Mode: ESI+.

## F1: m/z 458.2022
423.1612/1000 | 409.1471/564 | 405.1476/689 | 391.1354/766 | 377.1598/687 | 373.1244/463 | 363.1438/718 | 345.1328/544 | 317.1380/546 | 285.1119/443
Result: C21H32NO10+; most likely C21H28O10 as [M+NH4]+. No structure assigned. This scan alone may not settle the call. Confidence 0.91. RT 6.2 min.
Annotated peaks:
  317.1380 = C18H21O5+
  345.1328 = C19H21O6+
  363.1438 = C19H23O7+ (loss of C2H9NO3)
  377.1598 = C20H25O7+ (loss of CH7NO3)

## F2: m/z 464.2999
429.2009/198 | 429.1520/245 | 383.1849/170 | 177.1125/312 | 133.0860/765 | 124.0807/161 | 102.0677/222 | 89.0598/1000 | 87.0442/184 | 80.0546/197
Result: Ranked ion formulas (unconfirmed): C26H42NO6+ (score 0.09, explains 60%). Low-mass fragments fit 133.0860 C6H13O3+, 89.0598 C4H9O2+, 87.0442 C4H7O2+. Commonly read as 133.0860 (polyethylene glycol unit), 89.0598 (polyethylene glycol unit), though other structures fit. RT 6.1 min.

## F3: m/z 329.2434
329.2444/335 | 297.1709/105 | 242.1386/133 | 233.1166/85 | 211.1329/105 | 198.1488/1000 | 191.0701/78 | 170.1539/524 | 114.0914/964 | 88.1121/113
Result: Best ion formula, uncertain: C17H33N2O4+. Confidence 0.64. RT 6.1 min.
Annotated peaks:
  88.1121 = C5H14N+
  114.0914 = C6H12NO+
  170.1539 = C10H20NO+
  198.1488 = C11H20NO2+
  211.1329 = C12H19O3+
  242.1386 = C12H20NO4+ (loss of C5H13N)
  329.2444 = precursor

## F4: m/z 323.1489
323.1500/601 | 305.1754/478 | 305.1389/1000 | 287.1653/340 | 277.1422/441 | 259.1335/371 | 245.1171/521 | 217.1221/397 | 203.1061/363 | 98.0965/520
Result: C17H23O6+; most likely C17H22O6 as [M+H]+. No structure assigned. Confidence 0.83. RT 6.2 min.
Annotated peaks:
  203.1061 = C13H15O2+
  217.1221 = C14H17O2+
  245.1171 = C15H17O3+ (loss of C2H6O3)
  259.1335 = C16H19O3+ (loss of CH2O2 + H2O)
  305.1389 = C17H21O5+ (loss of H2O)
  323.1500 = precursor

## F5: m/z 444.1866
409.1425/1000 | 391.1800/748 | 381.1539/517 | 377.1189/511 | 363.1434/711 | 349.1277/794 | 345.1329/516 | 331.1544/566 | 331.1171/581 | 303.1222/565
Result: C20H30NO10+; most likely C20H26O10 as [M+NH4]+. No structure assigned. Confidence 0.96. RT 5.9 min.
Annotated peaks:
  303.1222 = C17H19O5+
  331.1171 = C18H19O6+
  331.1544 = C19H23O5+
  345.1329 = C19H21O6+ (loss of CH9NO4)
  349.1277 = C18H21O7+ (loss of C2H9NO3)
  363.1434 = C19H23O7+ (loss of CH7NO3)
  381.1539 = C19H25O8+ (loss of CH5NO2)

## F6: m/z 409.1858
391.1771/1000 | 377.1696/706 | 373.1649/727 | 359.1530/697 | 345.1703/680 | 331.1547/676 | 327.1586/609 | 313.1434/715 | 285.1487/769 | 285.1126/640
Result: C21H29O8+; most likely C21H28O8 as [M+H]+. No structure assigned. Confidence 0.91. RT 6.0 min.
Annotated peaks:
  285.1487 = C18H21O3+
  313.1434 = C19H21O4+ (loss of C2H8O4)
  327.1586 = C20H23O4+ (loss of CH6O4)
  331.1547 = C19H23O5+ (loss of C2H6O3)
  345.1703 = C20H25O5+ (loss of CH2O2 + H2O)
  373.1649 = C21H25O6+ (loss of 2 H2O)

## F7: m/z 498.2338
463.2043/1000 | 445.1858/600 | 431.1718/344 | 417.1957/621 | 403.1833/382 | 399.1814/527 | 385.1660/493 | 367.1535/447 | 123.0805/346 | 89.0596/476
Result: Ion formula C24H36NO10+; adduct and structure open. Confidence 0.96. RT 6.2 min.
Annotated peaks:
  89.0596 = C4H9O2+
  123.0805 = C8H11O+
  367.1535 = C22H23O5+
  385.1660 = C22H25O6+
  399.1814 = C23H27O6+ (loss of CH9NO4)
  403.1833 = C18H29NO9+•
  431.1718 = C23H27O8+ (loss of CH9NO2)
  445.1858 = C24H29O8+ (loss of 2 H2O + NH3)

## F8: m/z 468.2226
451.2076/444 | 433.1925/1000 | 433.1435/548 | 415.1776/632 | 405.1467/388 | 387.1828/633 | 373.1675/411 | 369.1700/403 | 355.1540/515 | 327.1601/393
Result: C23H34NO9+; most likely C23H30O9 as [M+NH4]+. No structure assigned. RT 6.1 min.

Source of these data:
Source given for the study: environmental samples
Acquired on: Q Exactive
Method: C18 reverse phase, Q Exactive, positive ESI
Extract: solid phase extraction (PPL), methanol
Material: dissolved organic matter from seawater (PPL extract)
Dataset: Lab ETNP 2017 and 2018
Accession: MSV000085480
